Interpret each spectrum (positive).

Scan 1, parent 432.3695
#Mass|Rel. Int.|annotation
57.0358|55|
75.0455|65|
116.9697|53|
119.0876|65|
131.0702|402|C6H11O3+
195.0363|187|
196.0414|82|
237.0820|155|
238.0869|206|
267.2662|39|
341.3039|999|C21H41O3+ loss of C3H9NO2
397.3281|93|
414.0195|42|
415.2070|90|
415.2458|177|
415.2970|35|
415.3405|584|C24H47O5+ loss of NH3
432.3661|209|precursor
Result: Ion formula probably C24H50NO5+. Eluted at 255 s.

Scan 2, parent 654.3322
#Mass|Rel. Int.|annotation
337.0241|33|
393.0861|39|
469.1164|23|
525.1798|131|C25H35O8P2+
581.2422|456|C29H43O8P2+ loss of C4H11N
637.3029|999|C33H51O8P2+ loss of NH3
654.3298|166|precursor
Result: Tentatively CC(C)(C)c1ccc(OP2(=O)OCC3(CO2)COP(=O)(Oc2ccc(C(C)(C)C)cc2C(C)(C)C)OC3)c(C(C)(C)C)c1 (C33H50O8P2, [M+NH4]+). (p = 0.63). Eluted at 167 s.
Chance of each structure for C33H50O8P2 [M+NH4]+: CC(C)(C)c1ccc(OP2(=O)OCC3(CO2)COP(=O)(Oc2ccc(C(C)(C)C)cc2C(C)(C)C)OC3)c(C(C)(C)C)c1, p=63%; other, p=37%

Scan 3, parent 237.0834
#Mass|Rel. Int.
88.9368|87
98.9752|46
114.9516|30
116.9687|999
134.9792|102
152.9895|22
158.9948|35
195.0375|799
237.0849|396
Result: Reads as calcium adduct ion (CaC8H21O3S+). (p = 0.93). Eluted at 74 s.

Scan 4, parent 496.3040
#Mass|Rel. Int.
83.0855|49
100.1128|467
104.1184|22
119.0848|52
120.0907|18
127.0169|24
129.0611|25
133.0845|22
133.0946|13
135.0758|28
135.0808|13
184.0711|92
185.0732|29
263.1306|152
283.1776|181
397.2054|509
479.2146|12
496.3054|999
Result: Low-mass fragments fit 100.1128 C6H14N+, 83.0855 C6H11+. Eluted at 78 s.

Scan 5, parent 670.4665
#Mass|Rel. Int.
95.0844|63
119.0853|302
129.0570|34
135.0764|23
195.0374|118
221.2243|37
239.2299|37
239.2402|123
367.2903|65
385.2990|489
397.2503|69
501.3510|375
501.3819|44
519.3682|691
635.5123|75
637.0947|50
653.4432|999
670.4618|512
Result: Neutral losses: NH3 to 653.4432. Low-mass fragments fit 119.0853 C9H11+. Eluted at 313 s.

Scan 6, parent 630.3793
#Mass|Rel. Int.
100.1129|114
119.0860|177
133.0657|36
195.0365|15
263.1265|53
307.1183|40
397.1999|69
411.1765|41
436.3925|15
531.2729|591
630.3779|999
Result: Low-mass fragments fit 119.0860 C9H11+, 100.1129 C6H14N+. Tentative formulas, best first: C32H57NO9P+ 0.08. Eluted at 163 s.

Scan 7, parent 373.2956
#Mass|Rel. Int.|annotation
57.0736|39|
69.0739|44|
85.0295|224|C4H5O2+
85.1022|37|
86.0321|72|
95.0877|38|
109.1037|46|
161.1289|40|
165.1654|54|C12H21+
245.2240|69|
263.2415|56|
281.2475|246|C18H33O2+ loss of C3H8O3
299.2603|72|C18H35O3+ loss of C3H6O2
314.2314|50|
314.2460|80|
355.2831|999|C21H39O4+ loss of H2O
355.3116|127|
356.0514|50|
Result: Tentatively the lipid MG 18:1;O (C21H40O5, [M+H]+). (p = 0.64). Eluted at 75 s.

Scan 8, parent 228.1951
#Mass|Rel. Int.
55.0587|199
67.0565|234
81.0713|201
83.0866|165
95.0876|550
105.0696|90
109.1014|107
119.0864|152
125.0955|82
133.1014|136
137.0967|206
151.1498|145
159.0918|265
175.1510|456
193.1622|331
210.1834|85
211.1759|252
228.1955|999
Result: Ion formula C13H26NO2+; adduct and structure open. A better scan would help confirm this. Much of the strong signal is not assigned to this ion. Eluted at 205 s.

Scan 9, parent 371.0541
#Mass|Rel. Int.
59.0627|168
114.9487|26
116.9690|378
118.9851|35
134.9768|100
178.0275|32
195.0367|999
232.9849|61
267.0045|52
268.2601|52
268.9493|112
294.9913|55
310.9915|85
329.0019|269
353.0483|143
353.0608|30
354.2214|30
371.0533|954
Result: Likely metal adduct ion. (p = 0.78). Eluted at 190 s.

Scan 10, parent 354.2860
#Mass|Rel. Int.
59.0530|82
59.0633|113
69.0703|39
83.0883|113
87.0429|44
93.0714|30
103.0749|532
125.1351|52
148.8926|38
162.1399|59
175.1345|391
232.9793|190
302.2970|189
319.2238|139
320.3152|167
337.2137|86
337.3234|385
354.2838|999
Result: Ion formula probably C17H40NO6+. A better scan would help confirm this. Eluted at 254 s.

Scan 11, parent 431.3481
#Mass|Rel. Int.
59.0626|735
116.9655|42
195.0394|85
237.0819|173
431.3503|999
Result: Ion formula probably C23H47N2O5+. This ion alone may not settle the call. Eluted at 75 s.

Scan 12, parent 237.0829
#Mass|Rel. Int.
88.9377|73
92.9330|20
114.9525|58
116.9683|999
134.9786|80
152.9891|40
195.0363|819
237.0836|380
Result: Reads as calcium adduct ion (CaC8H21O3S+). (p = 0.93). Eluted at 248 s.

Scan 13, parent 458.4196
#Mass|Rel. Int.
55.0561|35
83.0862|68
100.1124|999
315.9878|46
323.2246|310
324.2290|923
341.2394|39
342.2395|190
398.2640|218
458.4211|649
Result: Low-mass fragments fit 100.1124 C6H14N+, 83.0862 C6H11+. Eluted at 219 s.

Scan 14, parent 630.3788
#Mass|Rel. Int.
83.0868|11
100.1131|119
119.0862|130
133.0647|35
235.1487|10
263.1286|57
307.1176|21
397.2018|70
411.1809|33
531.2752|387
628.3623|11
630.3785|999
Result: Low-mass fragments fit 119.0862 C9H11+, 100.1131 C6H14N+. Tentative formulas, best first: C39H52NO6+ 0.14. Eluted at 130 s.

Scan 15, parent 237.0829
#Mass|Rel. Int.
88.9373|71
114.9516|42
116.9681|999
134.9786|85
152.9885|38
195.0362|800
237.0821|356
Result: Reads as calcium adduct ion (CaC8H21O3S+). (p = 0.93). Eluted at 317 s.

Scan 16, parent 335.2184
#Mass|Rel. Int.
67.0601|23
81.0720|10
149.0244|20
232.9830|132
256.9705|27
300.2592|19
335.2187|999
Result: Ion formula probably C18H32NaO4+. This ion alone may not settle the call. Eluted at 133 s.

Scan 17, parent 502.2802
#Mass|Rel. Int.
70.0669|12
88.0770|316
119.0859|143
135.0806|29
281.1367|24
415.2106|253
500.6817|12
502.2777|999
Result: Low-mass fragments fit 119.0859 C9H11+, 88.0770 C4H10NO+. Tentative formulas, best first: C28H40NO7+ 0.43. Eluted at 37 s.

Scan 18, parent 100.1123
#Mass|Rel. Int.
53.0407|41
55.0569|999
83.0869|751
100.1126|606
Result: Ion formula C6H14N+; adduct and structure open. Eluted at 253 s.

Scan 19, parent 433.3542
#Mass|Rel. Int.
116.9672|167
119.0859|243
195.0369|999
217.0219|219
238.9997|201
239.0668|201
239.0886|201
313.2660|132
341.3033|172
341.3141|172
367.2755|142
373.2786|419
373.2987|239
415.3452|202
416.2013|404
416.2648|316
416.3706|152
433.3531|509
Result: Ion formula probably C24H49O6+. A better scan would help confirm this. Eluted at 193 s.

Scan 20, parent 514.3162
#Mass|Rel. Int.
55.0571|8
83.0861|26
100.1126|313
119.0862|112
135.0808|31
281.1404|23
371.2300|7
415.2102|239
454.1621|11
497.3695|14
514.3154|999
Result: Low-mass fragments fit 119.0862 C9H11+, 100.1126 C6H14N+, 83.0861 C6H11+. Tentative formulas, best first: C30H44NO6+ 0.33. Eluted at 55 s.

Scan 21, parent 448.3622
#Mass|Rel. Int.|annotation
69.0368|77|
71.0866|24|
85.1030|35|
111.0417|44|
123.1182|31|
129.0543|73|C6H9O3+
129.0677|41|
254.0909|40|
267.2679|76|C18H35O+
331.2859|26|
355.0814|27|
367.3389|92|
387.3103|28|
413.3252|999|C24H45O5+ loss of H2O + NH3
431.3367|889|C24H47O6+ loss of NH3
448.3646|195|precursor
Result: Ion formula probably C24H50NO6+. Eluted at 205 s.

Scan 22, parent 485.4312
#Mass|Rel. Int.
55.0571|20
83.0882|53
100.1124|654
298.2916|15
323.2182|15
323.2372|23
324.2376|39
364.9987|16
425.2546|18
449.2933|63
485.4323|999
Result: Low-mass fragments fit 100.1124 C6H14N+. Tentative formulas, best first: C28H57N2O4+ 0.26. Eluted at 206 s.

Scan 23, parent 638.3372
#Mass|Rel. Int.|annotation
215.1437|35|
223.0524|80|C11H12O3P+
271.2063|87|C19H27O+
279.1155|106|
335.1779|138|
397.0601|35|
433.1537|25|
453.1219|155|C21H27O7P2+
509.1832|377|C25H35O7P2+
565.2454|401|C29H43O7P2+ loss of C4H11N
619.3182|27|
621.3061|999|
622.9406|24|
638.3327|129|precursor
Result: Ion formula probably C33H54NO7P2+. (p = 0.59). Eluted at 285 s.
Chance of each structure for C33H50O7P2 [M+NH4]+: CC(C)(C)c1ccc(OP2OCC3(CO2)COP(=O)(Oc2ccc(C(C)(C)C)cc2C(C)(C)C)OC3)c(C(C)(C)C)c1, p=39%; other, p=61%

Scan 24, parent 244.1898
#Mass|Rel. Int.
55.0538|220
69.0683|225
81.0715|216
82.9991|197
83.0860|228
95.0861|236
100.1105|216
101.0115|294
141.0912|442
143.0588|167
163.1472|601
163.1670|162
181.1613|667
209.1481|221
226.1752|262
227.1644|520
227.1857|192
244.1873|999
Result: Neutral losses: NH3 to 227.1644. Low-mass fragments fit 95.0861 C7H11+, 83.0860 C6H11+, 55.0538 C4H7+. Eluted at 205 s.

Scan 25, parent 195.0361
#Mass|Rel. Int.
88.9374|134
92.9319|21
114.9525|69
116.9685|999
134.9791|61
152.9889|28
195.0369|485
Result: Likely inorganic or metal-containing ion. (p = 0.80). Eluted at 69 s.

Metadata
Organism: Mus musculus
Sample: treatment: high-fat diet (54% kcal lard); genotype: ob/+ heterozygote; method: QTOF positive mode; time: 36 weeks of age; strain: BTBR; material: sciatic nerve
Study: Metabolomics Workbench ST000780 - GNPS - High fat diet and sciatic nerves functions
